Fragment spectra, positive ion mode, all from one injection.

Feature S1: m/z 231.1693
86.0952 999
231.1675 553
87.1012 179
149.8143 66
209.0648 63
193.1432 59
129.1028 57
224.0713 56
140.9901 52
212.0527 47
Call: Likely formula C11H22N2O3 ([M+H]+, ion C11H23N2O3+). Likely class: Carboxylic acids and derivatives. Elutes at 2.2 min.
Peak assignments: 231.1675 C11H23N2O3+ precursor; 86.0952 C5H12N+

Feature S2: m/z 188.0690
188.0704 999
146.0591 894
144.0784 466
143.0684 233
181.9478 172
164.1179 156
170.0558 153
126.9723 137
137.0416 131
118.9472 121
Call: Neutral losses: H2O to 170.0558, CO2 to 144.0784. No formula scored well. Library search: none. Elutes at 2.3 min.

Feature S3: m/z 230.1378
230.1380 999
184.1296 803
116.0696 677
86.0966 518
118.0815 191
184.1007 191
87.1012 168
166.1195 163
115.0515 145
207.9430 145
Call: The ion is C11H20NO4+. This scan alone may not settle the call. Elutes at 2.3 min.

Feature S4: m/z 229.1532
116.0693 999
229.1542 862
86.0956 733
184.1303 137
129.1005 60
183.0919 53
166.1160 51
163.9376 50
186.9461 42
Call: Best ion formula, uncertain: C11H21N2O3+. Likely class: Carboxylic acids and derivatives. Elutes at 2.3 min.
Chance of each structure for C11H20N2O3 [M+H]+: 0.06 H-Ile-Pro-OH, CCC(C)C(N)C(=O)N1CCCC1C(=O)O; 0.04 Leucylproline, CC(C)CC(N)C(=O)N1CCCC1C(=O)O; 0.90 other
Peak assignments: 229.1542 C11H21N2O3+ precursor; 129.1005 C6H13N2O+; 116.0693 C5H10NO2+; 86.0956 C5H12N+

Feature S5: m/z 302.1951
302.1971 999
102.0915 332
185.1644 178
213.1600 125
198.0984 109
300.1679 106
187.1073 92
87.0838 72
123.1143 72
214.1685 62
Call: No formula scored well. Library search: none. Elutes at 2.3 min.

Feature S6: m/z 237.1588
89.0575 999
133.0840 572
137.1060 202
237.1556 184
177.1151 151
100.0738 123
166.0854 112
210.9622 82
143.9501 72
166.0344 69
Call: Best ion formula, uncertain: C13H21N2O2+. This scan alone may not settle the call. Some main peaks are unassigned, so the spectrum may be mixed. Elutes at 2.4 min.

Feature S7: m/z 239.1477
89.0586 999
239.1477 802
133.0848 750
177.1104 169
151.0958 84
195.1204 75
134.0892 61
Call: [M+H]+ of C10H22O6; probably pentaethylene glycol, OCCOCCOCCOCCOCCO or a near isomer. Likely class: Organooxygen compounds. Elutes at 2.4 min.
Chance of each structure for C10H22O6 [M+H]+: 0.45 pentaethylene glycol, OCCOCCOCCOCCOCCO; 0.55 other
Peak assignments: 239.1477 C10H23O6+ precursor; 195.1204 C8H19O5+ (loss of C2H4O); 177.1104 C8H17O4+ (loss of C2H6O2); 151.0958 C6H15O4+ (loss of C4H8O2); 133.0848 C6H13O3+; 89.0586 C4H9O2+

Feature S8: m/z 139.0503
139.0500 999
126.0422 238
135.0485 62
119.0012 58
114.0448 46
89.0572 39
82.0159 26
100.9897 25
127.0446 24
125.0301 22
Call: Best ion formula, uncertain: C6H7N2O2+. Elutes at 2.4 min.
Chance of each structure for C6H6N2O2 [M+H]+: 0.05 2,5-dihydro-1H-pyrrolo[1,2-a]imidazole-3,6-dione, O=C1C=C2NCC(=O)N2C1; 0.04 N-(3-hydroxy-2-pyridinyl)methanimine oxide, C=[N+]([O-])c1ncccc1O; 0.04 3,5-dihydro-1H-pyrrolo[1,2-a]imidazole-2,6-dione, O=C1C=C2NC(=O)CN2C1; 0.87 other
Peak assignments: 139.0500 C6H7N2O2+ precursor; 126.0422 C5H6N2O2+•; 82.0159 C3H2N2O+•

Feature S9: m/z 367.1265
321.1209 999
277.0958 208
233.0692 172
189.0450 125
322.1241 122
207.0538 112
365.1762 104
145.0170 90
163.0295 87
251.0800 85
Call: Best ion formula, uncertain: C20H19N2O5+. This scan alone may not settle the call. Elutes at 2.5 min.
Peak assignments: 321.1209 C19H17N2O3+ (loss of CH2O2); 277.0958 C17H13N2O2+ (loss of C3H6O3); 251.0800 C15H11N2O2+; 233.0692 C15H9N2O+; 207.0538 C13H7N2O+

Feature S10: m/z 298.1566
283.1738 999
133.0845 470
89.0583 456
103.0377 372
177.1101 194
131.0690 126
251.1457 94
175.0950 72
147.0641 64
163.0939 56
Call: Small ions: 89.0583 C4H9O2+. Possible markers: 89.0583 (polyethylene glycol unit). No formula scored well. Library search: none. Elutes at 2.5 min.

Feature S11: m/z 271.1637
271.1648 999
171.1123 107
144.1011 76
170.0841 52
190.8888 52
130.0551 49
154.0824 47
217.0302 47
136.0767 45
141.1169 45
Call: Small ions: 144.1011 C7H14NO2+. No formula scored well. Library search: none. Elutes at 2.6 min.

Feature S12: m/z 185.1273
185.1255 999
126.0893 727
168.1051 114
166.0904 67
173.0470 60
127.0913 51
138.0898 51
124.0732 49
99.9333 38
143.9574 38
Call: Likely formula C9H16N2O2 ([M+H]+, ion C9H17N2O2+). This scan alone may not settle the call. Elutes at 2.6 min.
Peak assignments: 185.1255 C9H17N2O2+ precursor; 138.0898 C8H12NO+ (loss of CH5NO); 126.0893 C7H12NO+ (loss of C2H5NO)

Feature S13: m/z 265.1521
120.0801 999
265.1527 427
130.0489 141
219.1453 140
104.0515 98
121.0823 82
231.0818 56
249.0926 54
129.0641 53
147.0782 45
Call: Neutral losses: CH2O2 to 219.1453. Small ions: 130.0489 C5H8NO3+, 129.0641 C5H9N2O2+, 120.0801 C8H10N+. Possible markers: 120.0801 (phenylalanine immonium). No formula scored well. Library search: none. Elutes at 2.6 min.

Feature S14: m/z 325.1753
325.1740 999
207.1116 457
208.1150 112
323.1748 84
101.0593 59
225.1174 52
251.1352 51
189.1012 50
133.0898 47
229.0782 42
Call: Small ions: 101.0593 C5H9O2+. Ranked ion formulas (unconfirmed): C16H25N2O5+ (score 0.16, explains 44%). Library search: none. Elutes at 2.6 min.

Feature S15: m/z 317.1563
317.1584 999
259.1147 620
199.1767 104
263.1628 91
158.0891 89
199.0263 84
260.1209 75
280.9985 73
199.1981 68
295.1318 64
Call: No formula scored well. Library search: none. Elutes at 2.6 min.

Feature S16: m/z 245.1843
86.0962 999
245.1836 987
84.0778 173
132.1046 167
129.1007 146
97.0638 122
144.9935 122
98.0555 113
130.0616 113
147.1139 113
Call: Likely formula C12H24N2O3 ([M+H]+, ion C12H25N2O3+). Likely class: Carboxylic acids and derivatives. This scan alone may not settle the call. Elutes at 2.6 min.
Chance of each structure for C12H24N2O3 [M+H]+: 0.24 Leucylleucine, CC(C)CC(N)C(=O)NC(CC(C)C)C(=O)O; 0.07 H-Leu-Ile-OH, CCC(C)C(NC(=O)C(N)CC(C)C)C(=O)O; 0.06 2-[[(2S)-2-amino-4-methylpentanoyl]amino]hexanoic acid, CCCCC(NC(=O)C(N)CC(C)C)C(=O)O; 0.03 H-Ile-Leu-OH, CCC(C)C(N)C(=O)NC(CC(C)C)C(=O)O; 0.60 other
Peak assignments: 245.1836 C12H25N2O3+ precursor; 129.1007 C6H13N2O+; 97.0638 C6H9O+; 86.0962 C5H12N+

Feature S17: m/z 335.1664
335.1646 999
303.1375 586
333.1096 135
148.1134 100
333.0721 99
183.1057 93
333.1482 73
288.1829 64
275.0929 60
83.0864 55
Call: Neutral losses: CH4O to 303.1375. No formula scored well. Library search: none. Elutes at 2.6 min.

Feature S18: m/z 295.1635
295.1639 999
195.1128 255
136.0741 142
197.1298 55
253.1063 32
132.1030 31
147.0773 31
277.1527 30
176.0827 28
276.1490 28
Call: Best ion formula, uncertain: C15H23N2O4+. This scan alone may not settle the call. Elutes at 2.6 min.

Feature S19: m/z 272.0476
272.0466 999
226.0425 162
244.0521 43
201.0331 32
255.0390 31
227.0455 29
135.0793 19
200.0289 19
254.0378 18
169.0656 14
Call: No formula scored well. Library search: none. Elutes at 2.6 min.

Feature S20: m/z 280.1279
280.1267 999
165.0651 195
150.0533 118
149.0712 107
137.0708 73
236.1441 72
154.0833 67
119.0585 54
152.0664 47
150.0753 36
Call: Small ions: 119.0585 C7H7N2+. No formula scored well. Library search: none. Elutes at 2.6 min.

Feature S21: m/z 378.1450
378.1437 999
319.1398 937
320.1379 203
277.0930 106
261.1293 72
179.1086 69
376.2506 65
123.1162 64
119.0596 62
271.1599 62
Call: Best ion formula, uncertain: C21H20N3O4+. Elutes at 2.7 min.
Peak assignments: 378.1437 C21H20N3O4+ precursor; 319.1398 C20H19N2O2+ (loss of CHNO2); 277.0930 C17H13N2O2+; 119.0596 C7H7N2+

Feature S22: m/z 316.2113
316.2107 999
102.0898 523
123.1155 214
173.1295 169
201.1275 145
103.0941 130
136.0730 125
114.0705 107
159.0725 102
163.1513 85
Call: Best ion formula, uncertain: C16H30NO5+. This scan alone may not settle the call. Elutes at 2.7 min.

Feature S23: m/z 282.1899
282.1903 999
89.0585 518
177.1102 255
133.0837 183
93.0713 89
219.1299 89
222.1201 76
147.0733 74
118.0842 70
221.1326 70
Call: Best ion formula, uncertain: C12H28NO6+. Elutes at 2.7 min.
Chance of each structure for C12H24O6 [M+NH4]+: 0.30 18-Crown-6, C1COCCOCCOCCOCCOCCO1; 0.70 other
Peak assignments: 282.1903 C12H28NO6+ precursor; 177.1102 C8H17O4+; 133.0837 C6H13O3+; 118.0842 C5H12NO2+; 89.0585 C4H9O2+

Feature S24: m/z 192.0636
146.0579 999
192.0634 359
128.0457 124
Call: Neutral losses: CH2O2 to 146.0579, CH2O2 + H2O to 128.0457. No formula scored well. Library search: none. Elutes at 2.7 min.

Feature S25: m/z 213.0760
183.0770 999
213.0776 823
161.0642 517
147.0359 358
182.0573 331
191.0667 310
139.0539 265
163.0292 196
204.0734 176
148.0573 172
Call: No formula scored well. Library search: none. Elutes at 2.8 min.

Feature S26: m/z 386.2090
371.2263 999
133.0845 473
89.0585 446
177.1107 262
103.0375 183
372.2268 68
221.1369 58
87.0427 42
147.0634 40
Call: Likely magnesium adduct ion: MgC13H34N2O9+. This scan alone may not settle the call. Elutes at 2.8 min.

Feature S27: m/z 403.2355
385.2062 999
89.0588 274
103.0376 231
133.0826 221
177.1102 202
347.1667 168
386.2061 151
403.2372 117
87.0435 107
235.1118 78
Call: Likely magnesium adduct ion: MgC14H36N4O6Na+. Elutes at 2.8 min.

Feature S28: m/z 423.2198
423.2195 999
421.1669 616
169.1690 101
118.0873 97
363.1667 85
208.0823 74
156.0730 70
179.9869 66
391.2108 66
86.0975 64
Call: Small ions: 169.1690 C10H21N2+. No formula scored well. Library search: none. Elutes at 2.8 min.

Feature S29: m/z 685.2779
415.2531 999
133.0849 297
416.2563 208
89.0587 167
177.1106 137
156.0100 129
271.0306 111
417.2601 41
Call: Small ions: 133.0849 C6H13O3+, 89.0587 C4H9O2+. Possible markers: 133.0849 (polyethylene glycol unit), 89.0587 (polyethylene glycol unit). No formula scored well. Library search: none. Elutes at 2.8 min.

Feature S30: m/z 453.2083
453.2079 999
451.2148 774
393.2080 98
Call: Best ion formula, uncertain: C18H38KO10+. Another ion of the same compound would help confirm this. Elutes at 2.8 min.

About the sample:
Organism: Homo sapiens
MS platform: maXis impact HD
Extract: 90% ethanol-water
Material: stool (fecal swab)
Method: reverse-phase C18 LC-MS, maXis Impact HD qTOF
Project: American Gut Phase 1 - Metabolomics
Keywords: human, stool, fecal, metabolome
